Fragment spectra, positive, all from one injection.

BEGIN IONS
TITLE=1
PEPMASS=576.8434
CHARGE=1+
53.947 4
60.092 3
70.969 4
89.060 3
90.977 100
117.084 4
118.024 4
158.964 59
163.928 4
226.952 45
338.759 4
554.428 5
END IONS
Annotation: Reads as inorganic or metal-containing ion. Confidence 0.80. Eluted at 498 s.

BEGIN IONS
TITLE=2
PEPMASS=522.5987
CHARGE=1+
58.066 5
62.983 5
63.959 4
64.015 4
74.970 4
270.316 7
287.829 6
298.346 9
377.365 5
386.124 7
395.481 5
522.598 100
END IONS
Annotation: Peaks explained: 298.346 C20H44N+, 270.316 C18H40N+, 58.066 C3H8N+. The ion is C36H76N+. Eluted at 452 s.

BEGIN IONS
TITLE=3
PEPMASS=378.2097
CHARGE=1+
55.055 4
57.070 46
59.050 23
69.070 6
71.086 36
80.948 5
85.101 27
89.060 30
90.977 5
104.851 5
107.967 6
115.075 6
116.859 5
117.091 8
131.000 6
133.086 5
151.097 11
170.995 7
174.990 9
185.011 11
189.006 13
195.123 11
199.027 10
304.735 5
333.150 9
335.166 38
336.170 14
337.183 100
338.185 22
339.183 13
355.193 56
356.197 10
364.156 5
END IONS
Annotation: Fragments with one fitting formula: 89.060 C4H9O2+, 85.101 C6H13+, 71.086 C5H11+, 59.050 C3H7O+, 57.070 C4H9+. Often a marker: 89.060 (polyethylene glycol unit); isomers are possible. Eluted at 423 s.

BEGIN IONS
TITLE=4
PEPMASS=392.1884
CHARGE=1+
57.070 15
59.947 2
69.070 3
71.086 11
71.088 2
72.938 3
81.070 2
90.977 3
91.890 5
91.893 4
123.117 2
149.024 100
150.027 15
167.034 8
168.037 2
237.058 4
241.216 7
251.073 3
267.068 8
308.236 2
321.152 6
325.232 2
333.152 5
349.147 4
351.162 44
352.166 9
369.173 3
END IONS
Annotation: Ranked ion formulas (unconfirmed): C21H30NO4S+ (score 0.25, explains 73%). Fragments with one fitting formula: 71.086 C5H11+, 57.070 C4H9+. Eluted at 352 s.

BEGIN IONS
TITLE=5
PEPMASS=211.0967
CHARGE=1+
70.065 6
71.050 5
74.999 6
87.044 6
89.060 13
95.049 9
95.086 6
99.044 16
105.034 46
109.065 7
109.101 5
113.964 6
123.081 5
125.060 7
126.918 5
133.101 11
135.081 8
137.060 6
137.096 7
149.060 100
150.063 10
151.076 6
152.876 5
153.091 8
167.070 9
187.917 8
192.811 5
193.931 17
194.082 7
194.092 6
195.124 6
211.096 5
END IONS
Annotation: Fragments: 149.060 C9H9O2+, 133.101 C10H13+, 105.034 C7H5O+, 99.044 C5H7O2+, 95.049 C6H7O+, 89.060 C4H9O2+. [M+H]+ of C11H14O4; best candidate, uncertain: 2-(2-Hydroxyethoxy)ethyl benzoate, O=C(OCCOCCO)c1ccccc1. Confidence 0.65. Eluted at 538 s.
Chance of each structure for C11H14O4 [M+H]+: 2-(2-Hydroxyethoxy)ethyl benzoate, O=C(OCCOCCO)c1ccccc1 (0.65); none of these (0.35)

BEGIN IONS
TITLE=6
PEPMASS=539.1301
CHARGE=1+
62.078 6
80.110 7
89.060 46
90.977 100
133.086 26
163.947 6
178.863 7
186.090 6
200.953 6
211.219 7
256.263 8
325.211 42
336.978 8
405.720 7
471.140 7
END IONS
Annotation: Fragments with one fitting formula: 133.086 C6H13O3+, 89.060 C4H9O2+. Often a marker: 133.086 (polyethylene glycol unit), 89.060 (polyethylene glycol unit); isomers are possible. Eluted at 406 s.

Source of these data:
Organism: Homo sapiens
MS platform: Q Exactive
Study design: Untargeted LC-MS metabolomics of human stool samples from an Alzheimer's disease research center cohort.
Sample metadata: material: stool
Data set: U19 Stanford ADRC Samples
Tags: metabolomics, stool samples
Repository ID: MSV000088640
